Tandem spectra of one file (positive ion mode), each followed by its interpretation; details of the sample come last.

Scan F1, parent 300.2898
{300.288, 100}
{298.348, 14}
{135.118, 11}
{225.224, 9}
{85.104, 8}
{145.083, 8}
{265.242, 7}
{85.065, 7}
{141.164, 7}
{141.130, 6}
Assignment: Composition C18H38NO2+; not identified further. Eluted at 7.1 min.

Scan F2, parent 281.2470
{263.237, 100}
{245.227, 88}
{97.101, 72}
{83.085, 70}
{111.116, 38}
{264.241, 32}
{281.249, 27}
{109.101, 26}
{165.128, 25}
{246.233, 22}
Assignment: Ion C18H33O2+, likely [M+H]+ of C18H32O2; structure open. Likely class: Fatty Acyls. Eluted at 7.2 min.
Peaks: 83.085 C6H11+; 97.101 C7H13+; 109.101 C8H13+; 111.116 C8H15+; 245.227 C18H29+ (loss of 2 H2O); 263.237 C18H31O+ (loss of H2O); 281.249 C18H33O2+ precursor

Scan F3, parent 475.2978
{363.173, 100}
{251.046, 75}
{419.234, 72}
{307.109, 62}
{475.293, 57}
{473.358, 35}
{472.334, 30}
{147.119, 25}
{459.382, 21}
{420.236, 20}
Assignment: Precursor loses C4H8 to 419.234. Tentative formulas, best first: C23H49NaO4PS+ (46% of fragment height). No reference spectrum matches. Eluted at 7.2 min.

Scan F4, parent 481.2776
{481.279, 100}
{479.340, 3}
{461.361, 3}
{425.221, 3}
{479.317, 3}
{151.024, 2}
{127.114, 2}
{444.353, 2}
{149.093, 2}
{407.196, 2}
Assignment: Best ion formula, uncertain: C24H42NaO8+. Another ion of the same compound would help confirm this. Eluted at 7.3 min.

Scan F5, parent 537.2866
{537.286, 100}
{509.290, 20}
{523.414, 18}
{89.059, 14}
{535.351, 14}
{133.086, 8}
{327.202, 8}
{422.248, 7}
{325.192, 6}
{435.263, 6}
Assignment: Best ion formula, uncertain: C33H37N4O3+. This scan alone may not settle the call. Eluted at 7.1 min.

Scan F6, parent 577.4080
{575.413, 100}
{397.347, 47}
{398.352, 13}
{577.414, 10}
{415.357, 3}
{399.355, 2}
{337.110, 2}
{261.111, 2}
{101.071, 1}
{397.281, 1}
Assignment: Best ion formula, uncertain: C34H57O7+. This scan alone may not settle the call. Much of the strong signal is not assigned to this ion. Eluted at 6.9 min.

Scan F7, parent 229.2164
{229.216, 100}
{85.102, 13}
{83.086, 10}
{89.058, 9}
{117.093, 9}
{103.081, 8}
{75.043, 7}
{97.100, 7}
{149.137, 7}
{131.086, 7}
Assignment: Composition C14H29O2+; not identified further. Eluted at 6.9 min.

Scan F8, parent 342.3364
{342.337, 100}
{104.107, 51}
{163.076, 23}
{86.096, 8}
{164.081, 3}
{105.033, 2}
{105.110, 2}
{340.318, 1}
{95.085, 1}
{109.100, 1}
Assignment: Ion C21H44NO2+, likely [M+H]+ of C21H43NO2; structure open. Eluted at 7.3 min.
Peaks: 86.096 C5H12N+; 104.107 C5H14NO+; 342.337 C21H44NO2+ precursor
Structure candidates for C21H43NO2 [M+H]+, most likely first: N-[(2R)-1-hydroxy-3-methylbutan-2-yl]hexadecanamide, CCCCCCCCCCCCCCCC(=O)NC(CO)C(C)C: 0.28; CCCCCCCCCCCCCCCC(=O)NCCCCCO (in silico): 0.03; something else: 0.69

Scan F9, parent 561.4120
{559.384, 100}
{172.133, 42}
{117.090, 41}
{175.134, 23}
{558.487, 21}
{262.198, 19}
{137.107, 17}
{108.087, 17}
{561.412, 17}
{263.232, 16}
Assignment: Best ion formula, uncertain: C34H57O6+. This scan alone may not settle the call. Much of the strong signal is not assigned to this ion. Eluted at 7.2 min.

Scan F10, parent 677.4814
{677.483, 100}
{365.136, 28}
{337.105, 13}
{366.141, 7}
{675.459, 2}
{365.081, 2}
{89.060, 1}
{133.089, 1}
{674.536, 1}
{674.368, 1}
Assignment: Best ion formula, uncertain: C34H70NaO11+. Another ion of the same compound would help confirm this. Eluted at 6.9 min.

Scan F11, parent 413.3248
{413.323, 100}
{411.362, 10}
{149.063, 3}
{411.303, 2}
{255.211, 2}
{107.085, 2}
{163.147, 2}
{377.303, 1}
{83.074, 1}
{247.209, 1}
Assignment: Precursor loses 2 H2O to 377.303. By mass alone: 107.085 C8H11+. Formula: undetermined. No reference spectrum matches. Eluted at 6.9 min.

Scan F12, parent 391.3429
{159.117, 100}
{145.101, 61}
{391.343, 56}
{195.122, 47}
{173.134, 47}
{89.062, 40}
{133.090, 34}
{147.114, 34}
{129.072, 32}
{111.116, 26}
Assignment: By mass alone: 159.117 C12H15+, 145.101 C11H13+. Formula: undetermined. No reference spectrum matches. Eluted at 7.1 min.

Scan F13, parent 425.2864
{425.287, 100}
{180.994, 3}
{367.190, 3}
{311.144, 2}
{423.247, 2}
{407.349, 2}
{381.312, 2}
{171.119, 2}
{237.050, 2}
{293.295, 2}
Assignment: Best ion formula, uncertain: C22H42NaO6+. This scan alone may not settle the call. Eluted at 7.3 min.

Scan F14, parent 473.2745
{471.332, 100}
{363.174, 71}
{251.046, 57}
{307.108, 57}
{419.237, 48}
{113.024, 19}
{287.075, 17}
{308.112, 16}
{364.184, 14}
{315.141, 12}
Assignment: By mass alone: 113.024 C5H5O3+. Formula: undetermined. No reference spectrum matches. Eluted at 7.2 min.

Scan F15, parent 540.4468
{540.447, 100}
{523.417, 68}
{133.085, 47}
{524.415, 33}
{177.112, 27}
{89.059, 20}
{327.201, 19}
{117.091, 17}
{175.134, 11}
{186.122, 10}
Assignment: Best ion formula, uncertain: C28H62NO8+. Likely class: Organooxygen compounds. Eluted at 7.0 min.
Peaks: 117.091 C6H13O2+; 175.134 C9H19O3+; 327.201 C14H31O8+; 524.415 C27H58NO8+ (loss of CH4); 540.447 C28H62NO8+ precursor

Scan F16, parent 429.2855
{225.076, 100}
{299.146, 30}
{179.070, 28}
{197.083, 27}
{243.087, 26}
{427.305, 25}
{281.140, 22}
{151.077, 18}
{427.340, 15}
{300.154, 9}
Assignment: Ion C23H41O7+, likely [M+H]+ of C23H40O7; structure open. This scan alone may not settle the call. Eluted at 7.0 min.
Peaks: 179.070 C10H11O3+; 225.076 C11H13O5+; 243.087 C11H15O6+

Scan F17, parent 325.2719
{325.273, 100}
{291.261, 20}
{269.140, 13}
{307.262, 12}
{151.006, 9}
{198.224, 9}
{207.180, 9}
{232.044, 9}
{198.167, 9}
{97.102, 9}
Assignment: Precursor loses H2O to 307.262. By mass alone: 97.102 C7H13+. Formula: undetermined. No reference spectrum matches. Eluted at 7.1 min.

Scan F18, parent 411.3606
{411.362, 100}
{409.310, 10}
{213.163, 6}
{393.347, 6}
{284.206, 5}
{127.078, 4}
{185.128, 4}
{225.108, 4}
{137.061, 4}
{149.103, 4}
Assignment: Best ion formula, uncertain: C29H47O+. This scan alone may not settle the call. Eluted at 7.1 min.

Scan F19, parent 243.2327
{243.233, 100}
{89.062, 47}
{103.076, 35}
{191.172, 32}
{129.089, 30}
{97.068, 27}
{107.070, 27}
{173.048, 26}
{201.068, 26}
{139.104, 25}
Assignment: Composition C15H31O2+; not identified further. This scan alone may not settle the call. Eluted at 7.1 min.

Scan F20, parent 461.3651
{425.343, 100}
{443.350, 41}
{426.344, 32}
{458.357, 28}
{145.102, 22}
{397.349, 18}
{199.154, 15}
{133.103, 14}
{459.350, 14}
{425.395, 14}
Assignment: Precursor loses 2 H2O to 425.343, CH2O2 + H2O to 397.349. Formula: undetermined. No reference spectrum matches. Eluted at 7.1 min.

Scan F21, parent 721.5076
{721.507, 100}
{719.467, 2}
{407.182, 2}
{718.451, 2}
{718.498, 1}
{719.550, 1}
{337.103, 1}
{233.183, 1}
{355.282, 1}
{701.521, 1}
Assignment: Best ion formula, uncertain: C36H74NaO12+. Another ion of the same compound would help confirm this. Eluted at 6.9 min.

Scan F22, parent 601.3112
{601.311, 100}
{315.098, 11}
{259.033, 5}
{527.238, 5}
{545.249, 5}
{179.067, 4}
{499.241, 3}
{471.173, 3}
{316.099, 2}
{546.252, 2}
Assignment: Ion C28H51NaO10P+, likely [M+Na]+ of C28H51O10P; structure open. Eluted at 7.3 min.
Peaks: 179.067 C8H12NaO3+; 259.033 C8H13NaO6P+; 499.241 C23H41NaO8P+; 527.238 C24H41NaO9P+ (loss of C4H10O); 545.249 C24H43NaO10P+ (loss of C4H8); 601.311 C28H51NaO10P+ precursor

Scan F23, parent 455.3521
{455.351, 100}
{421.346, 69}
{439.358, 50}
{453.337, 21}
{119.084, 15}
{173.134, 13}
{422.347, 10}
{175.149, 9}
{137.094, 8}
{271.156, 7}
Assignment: Composition C30H47O3+; not identified further. Eluted at 7.2 min.

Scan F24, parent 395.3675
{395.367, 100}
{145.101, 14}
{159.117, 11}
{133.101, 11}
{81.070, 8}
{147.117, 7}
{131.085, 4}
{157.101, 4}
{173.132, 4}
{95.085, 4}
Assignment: Best ion formula, uncertain: C29H47+. Eluted at 7.0 min.
Peaks: 81.070 C6H9+; 95.085 C7H11+; 131.085 C10H11+; 133.101 C10H13+; 145.101 C11H13+; 147.117 C11H15+; 157.101 C12H13+; 159.117 C12H15+; 173.132 C13H17+; 395.367 C29H47+ precursor
Structure candidates, most likely first: Ikshusterol, CCC(CCC(C)C1CCC2C3C(O)C=C4CC(O)CCC4(C)C3CCC12C)C(C)C as [M+H-2H2O]+: 0.19; Stigmast-4-ene-3,6-diol, CCC(CCC(C)C1CCC2C3CC(O)C4=CC(O)CCC4(C)C3CCC12C)C(C)C as [M+H-2H2O]+: 0.04; CCC(CCC(C)C1CCC2C3C=CC4=CC=CCC4(C)C3CCC12C)C(C)C as [M+H]+: 0.04; something else: 0.73

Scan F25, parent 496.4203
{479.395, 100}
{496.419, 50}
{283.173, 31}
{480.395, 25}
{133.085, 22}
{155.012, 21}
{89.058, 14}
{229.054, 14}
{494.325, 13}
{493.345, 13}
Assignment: Best ion formula, uncertain: C26H58NO7+. This scan alone may not settle the call. Eluted at 7.0 min.

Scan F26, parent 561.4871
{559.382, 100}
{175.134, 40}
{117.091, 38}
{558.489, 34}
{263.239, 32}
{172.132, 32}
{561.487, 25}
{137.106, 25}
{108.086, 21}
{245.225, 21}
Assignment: Best ion formula, uncertain: C36H65O4+. Eluted at 7.2 min.

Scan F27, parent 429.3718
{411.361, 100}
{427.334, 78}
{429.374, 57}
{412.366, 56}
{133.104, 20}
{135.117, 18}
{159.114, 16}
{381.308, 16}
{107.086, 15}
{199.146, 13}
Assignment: Best ion formula, uncertain: C29H49O2+. Eluted at 7.1 min.

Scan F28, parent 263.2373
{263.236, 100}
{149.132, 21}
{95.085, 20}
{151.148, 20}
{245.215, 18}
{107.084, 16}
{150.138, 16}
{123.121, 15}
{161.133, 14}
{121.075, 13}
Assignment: Best ion formula, uncertain: C18H31O+. Eluted at 7.2 min.

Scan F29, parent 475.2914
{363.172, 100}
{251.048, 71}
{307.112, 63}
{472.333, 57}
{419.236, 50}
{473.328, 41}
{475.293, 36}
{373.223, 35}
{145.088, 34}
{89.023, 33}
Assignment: Best ion formula, uncertain: C28H40N2NaO3+. This scan alone may not settle the call. Much of the strong signal is not assigned to this ion. Eluted at 7.2 min.

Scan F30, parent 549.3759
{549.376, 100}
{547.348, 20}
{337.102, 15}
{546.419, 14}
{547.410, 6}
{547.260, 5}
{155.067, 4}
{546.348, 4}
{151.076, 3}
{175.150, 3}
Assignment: Best ion formula, uncertain: C32H53O7+. This scan alone may not settle the call. Eluted at 7.2 min.

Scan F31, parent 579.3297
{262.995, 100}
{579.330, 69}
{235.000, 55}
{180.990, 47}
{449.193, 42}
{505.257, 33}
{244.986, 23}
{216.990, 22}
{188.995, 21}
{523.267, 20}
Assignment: Best ion formula, uncertain: C28H52O10P+. Eluted at 7.3 min.
Peaks: 180.990 C4H6O6P+; 188.995 C6H6O5P+; 216.990 C7H6O6P+; 235.000 C7H8O7P+; 262.995 C8H8O8P+; 449.193 C20H34O9P+; 505.257 C24H42O9P+ (loss of C4H10O); 523.267 C24H44O10P+ (loss of C4H8); 579.330 C28H52O10P+ precursor

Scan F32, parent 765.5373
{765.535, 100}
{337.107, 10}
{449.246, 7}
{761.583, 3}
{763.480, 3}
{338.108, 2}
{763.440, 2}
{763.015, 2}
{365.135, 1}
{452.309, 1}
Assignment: Formula: undetermined. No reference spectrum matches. Eluted at 6.9 min.

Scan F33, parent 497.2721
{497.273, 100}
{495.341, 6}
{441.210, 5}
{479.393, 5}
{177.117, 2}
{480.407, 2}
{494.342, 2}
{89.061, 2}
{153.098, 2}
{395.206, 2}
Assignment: Composition C24H42NaO9+; not identified further. Another ion of the same compound would help confirm this. Eluted at 6.8 min.

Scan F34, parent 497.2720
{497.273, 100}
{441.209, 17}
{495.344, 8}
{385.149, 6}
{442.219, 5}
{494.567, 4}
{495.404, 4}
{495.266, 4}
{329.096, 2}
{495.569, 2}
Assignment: Precursor loses C4H8 to 441.209. Formula: undetermined. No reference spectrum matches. Eluted at 7.3 min.

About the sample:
Source: Homo sapiens
Acquired on: maXis
Material: feces
Study: Danone fermentation study
